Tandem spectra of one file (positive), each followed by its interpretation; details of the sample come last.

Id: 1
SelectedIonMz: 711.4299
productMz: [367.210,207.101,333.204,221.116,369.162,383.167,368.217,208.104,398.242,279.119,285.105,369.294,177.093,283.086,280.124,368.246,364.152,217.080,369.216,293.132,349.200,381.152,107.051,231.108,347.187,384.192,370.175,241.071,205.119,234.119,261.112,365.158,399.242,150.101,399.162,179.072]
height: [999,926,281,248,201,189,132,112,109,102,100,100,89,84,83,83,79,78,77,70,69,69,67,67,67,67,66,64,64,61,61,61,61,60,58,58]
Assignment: Ion formula probably C36H64NaO12+. Another ion of the same compound would help confirm this. Confidence 0.72. Eluted at 5.3 min.
Fragment ions: 399.242 C21H35O7+ | 369.216 C16H33O9+ | 349.200 C18H30NaO5+ | 347.187 C20H27O5+ | 333.204 C18H30NaO4+ | 279.119 C22H15+ | 241.071 C11H13O6+ | 221.116 C11H18NaO3+ | 207.101 C10H16NaO3+ | 179.072 C10H11O3+

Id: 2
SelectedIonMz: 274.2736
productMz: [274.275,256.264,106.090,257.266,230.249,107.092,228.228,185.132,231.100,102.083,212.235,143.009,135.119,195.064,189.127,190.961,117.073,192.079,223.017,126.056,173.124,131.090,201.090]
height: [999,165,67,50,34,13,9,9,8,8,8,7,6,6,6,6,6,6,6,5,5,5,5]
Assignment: The ion is C16H36NO2+. This scan alone may not settle the call. Confidence 0.95. Eluted at 4.9 min.
Fragment ions: 274.275 C16H36NO2+ precursor | 256.264 C16H34NO+ | 230.249 C14H32NO+
Structure candidates, most likely first: Palmitic acid, CCCCCCCCCCCCCCCC(=O)O as [M+NH4]+, p=0.20 | Lauryldiethanolamine, CCCCCCCCCCCCN(CCO)CCO as [M+H]+, p=0.07 | not listed, p=0.73

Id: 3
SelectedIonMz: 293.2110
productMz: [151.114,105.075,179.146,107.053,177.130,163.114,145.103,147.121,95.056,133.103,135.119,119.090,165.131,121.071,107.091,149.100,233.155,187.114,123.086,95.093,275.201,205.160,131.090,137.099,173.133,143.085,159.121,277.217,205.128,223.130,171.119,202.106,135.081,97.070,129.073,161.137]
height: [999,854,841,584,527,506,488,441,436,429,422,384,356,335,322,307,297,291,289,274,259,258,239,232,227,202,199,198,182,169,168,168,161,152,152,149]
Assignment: The ion is C18H29O3+. This scan alone may not settle the call. Some main peaks are unassigned, so the spectrum may be mixed. Eluted at 5.3 min.

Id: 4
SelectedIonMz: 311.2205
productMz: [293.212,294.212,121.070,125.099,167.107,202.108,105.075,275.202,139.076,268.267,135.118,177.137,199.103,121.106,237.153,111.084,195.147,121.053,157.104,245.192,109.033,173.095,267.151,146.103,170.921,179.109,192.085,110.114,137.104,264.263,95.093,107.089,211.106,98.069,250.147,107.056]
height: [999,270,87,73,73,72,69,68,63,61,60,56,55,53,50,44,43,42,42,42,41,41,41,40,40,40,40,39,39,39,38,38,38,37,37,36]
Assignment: Ion C18H31O4+, likely [M+H]+ of C18H30O4; structure open. Confidence 0.83. Eluted at 5.7 min.
Fragment ions: 293.212 C18H29O3+ | 275.202 C18H27O2+ | 245.192 C17H25O+ | 167.107 C10H15O2+ | 139.076 C8H11O2+ | 135.118 C10H15+

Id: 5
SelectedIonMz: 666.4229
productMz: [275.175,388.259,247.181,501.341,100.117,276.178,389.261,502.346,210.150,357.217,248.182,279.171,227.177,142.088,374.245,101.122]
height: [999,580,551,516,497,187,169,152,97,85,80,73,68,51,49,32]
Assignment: Ion C37H56N5O6+, likely [M+H]+ of C37H55N5O6; structure open. Class: Carboxylic acids and derivatives. Confidence 0.81. Eluted at 4.5 min.
Fragment ions: 501.341 C34H45O3+ | 374.245 C21H32N3O3+ | 279.171 C15H23N2O3+ | 247.181 C15H23N2O+ | 227.177 C12H23N2O2+ | 210.150 C12H20NO2+

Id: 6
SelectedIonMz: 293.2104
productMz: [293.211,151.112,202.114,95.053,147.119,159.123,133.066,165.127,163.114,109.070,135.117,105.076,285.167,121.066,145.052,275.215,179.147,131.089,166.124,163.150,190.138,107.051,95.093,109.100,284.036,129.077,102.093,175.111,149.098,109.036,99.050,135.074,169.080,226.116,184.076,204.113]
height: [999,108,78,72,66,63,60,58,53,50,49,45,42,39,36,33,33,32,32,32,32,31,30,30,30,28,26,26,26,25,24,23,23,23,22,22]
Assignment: Ion C18H29O3+, likely [M+H]+ of C18H28O3; structure open. Eluted at 5.6 min.

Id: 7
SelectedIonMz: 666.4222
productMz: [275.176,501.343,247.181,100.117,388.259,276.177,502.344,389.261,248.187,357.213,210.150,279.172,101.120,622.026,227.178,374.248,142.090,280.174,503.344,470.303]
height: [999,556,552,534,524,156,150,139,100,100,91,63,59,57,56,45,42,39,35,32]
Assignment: Ion C37H56N5O6+, likely [M+H]+ of C37H55N5O6; structure open. Class: Carboxylic acids and derivatives. Confidence 0.81. Eluted at 4.5 min.
Fragment ions: 501.343 C28H45N4O4+ | 388.259 C17H34N5O5+ | 357.213 C16H29N4O5+ | 279.172 C15H23N2O3+ | 227.178 C12H23N2O2+ | 210.150 C12H20NO2+

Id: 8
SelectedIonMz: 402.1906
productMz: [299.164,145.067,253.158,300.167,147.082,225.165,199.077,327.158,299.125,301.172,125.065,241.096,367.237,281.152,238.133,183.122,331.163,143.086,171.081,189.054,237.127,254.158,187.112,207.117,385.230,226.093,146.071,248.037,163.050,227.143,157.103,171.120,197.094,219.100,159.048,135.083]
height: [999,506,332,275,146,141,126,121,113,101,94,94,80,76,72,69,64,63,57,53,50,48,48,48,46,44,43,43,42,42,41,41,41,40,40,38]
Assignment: Ion formula probably C22H28NO6+. This scan alone may not settle the call. Confidence 0.73. Eluted at 4.1 min.
Fragment ions: 299.164 C19H23O3+ | 237.127 C17H17O+ | 227.143 C16H19O+ | 225.165 C17H21+ | 207.117 C16H15+ | 199.077 C13H11O2+ | 187.112 C13H15O+ | 171.081 C12H11O+ | 157.103 C12H13+ | 147.082 C10H11O+ | 145.067 C10H9O+ | 143.086 C11H11+

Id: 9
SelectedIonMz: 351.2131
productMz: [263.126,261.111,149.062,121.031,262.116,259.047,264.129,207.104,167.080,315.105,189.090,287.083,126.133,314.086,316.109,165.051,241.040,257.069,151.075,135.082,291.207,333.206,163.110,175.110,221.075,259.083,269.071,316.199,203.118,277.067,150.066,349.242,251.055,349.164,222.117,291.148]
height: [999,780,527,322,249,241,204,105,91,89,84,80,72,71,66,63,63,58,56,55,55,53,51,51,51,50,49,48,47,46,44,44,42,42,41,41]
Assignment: Ion formula probably C18H32NaO5+. This scan alone may not settle the call. Some main peaks are unassigned, so the spectrum may be mixed. Eluted at 5.4 min.

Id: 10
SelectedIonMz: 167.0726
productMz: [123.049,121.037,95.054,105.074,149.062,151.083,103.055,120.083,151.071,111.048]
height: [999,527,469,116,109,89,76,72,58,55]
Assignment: Mass differences fit H2O to 149.062. Low-mass fragments fit 103.055 C8H7+. Eluted at 5.4 min.

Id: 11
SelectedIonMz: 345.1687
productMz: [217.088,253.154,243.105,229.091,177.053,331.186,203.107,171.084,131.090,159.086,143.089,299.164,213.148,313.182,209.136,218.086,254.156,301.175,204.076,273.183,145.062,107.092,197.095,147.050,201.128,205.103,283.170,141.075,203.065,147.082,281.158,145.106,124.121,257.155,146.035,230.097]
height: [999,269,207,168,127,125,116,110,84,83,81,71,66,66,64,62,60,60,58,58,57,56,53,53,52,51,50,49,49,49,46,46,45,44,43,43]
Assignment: Ion C20H25O5+, likely [M+H]+ of C20H24O5; structure open. Confidence 0.82. Eluted at 4.6 min.
Fragment ions: 299.164 C19H23O3+ | 283.170 C19H23O2+ | 257.155 C17H21O2+ | 217.088 C13H13O3+ | 213.148 C12H21O3+ | 203.107 C13H15O2+ | 201.128 C14H17O+ | 147.082 C10H11O+

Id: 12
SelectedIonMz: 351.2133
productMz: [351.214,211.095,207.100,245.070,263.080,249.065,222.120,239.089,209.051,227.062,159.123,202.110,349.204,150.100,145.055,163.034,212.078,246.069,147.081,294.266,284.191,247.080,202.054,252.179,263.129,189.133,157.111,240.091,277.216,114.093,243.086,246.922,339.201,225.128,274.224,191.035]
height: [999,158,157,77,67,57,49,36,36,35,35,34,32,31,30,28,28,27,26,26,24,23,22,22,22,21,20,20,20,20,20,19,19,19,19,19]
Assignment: The ion is C18H32NaO5+. This scan alone may not settle the call. Eluted at 5.2 min.

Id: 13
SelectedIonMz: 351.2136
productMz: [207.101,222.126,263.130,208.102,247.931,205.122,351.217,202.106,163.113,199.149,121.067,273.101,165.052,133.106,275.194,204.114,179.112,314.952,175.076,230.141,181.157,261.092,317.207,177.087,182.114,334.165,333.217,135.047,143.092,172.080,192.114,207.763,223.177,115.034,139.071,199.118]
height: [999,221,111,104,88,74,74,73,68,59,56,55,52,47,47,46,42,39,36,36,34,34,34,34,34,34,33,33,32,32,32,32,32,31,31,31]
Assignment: Ion C18H32NaO5+, likely [M+Na]+ of C18H32O5; structure open. This scan alone may not settle the call. Confidence 0.90. Eluted at 5.2 min.
Fragment ions: 351.217 C18H32NaO5+ precursor | 207.101 C10H16NaO3+ | 205.122 C11H18NaO2+ | 199.149 C15H19+ | 163.113 C11H15O+

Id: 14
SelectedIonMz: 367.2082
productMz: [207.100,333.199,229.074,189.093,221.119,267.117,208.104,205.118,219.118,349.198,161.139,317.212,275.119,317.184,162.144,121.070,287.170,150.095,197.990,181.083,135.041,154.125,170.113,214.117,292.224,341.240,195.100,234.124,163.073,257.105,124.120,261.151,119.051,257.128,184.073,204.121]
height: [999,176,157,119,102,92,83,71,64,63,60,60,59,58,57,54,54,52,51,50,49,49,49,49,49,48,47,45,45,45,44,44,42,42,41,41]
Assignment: Ion formula probably C18H32NaO6+. Confidence 0.68. Eluted at 5.2 min.
Fragment ions: 261.151 C16H21O3+ | 207.100 C10H16NaO3+ | 195.100 C9H16NaO3+ | 189.093 C12H13O2+ | 163.073 C8H12NaO2+

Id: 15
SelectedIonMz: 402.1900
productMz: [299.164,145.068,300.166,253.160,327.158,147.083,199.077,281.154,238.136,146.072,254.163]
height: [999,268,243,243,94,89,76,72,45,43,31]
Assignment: Ion formula probably C22H28NO6+. This scan alone may not settle the call. Eluted at 4.1 min.

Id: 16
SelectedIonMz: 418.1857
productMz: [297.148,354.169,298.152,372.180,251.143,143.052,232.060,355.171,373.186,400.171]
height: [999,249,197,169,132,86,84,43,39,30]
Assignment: Ion formula probably C22H28NO7+. This scan alone may not settle the call. Confidence 0.80. Eluted at 3.9 min.
Fragment ions: 354.169 C18H26O7+• | 297.148 C19H21O3+ | 251.143 C18H19O+ | 232.060 C12H10NO4+

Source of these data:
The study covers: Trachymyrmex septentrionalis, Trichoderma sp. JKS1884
Instrument: maXis
This injection: time: day 2; treatment: untreated (dry); material: fungus garden; extract: dichloromethane:methanol 2:1
Project: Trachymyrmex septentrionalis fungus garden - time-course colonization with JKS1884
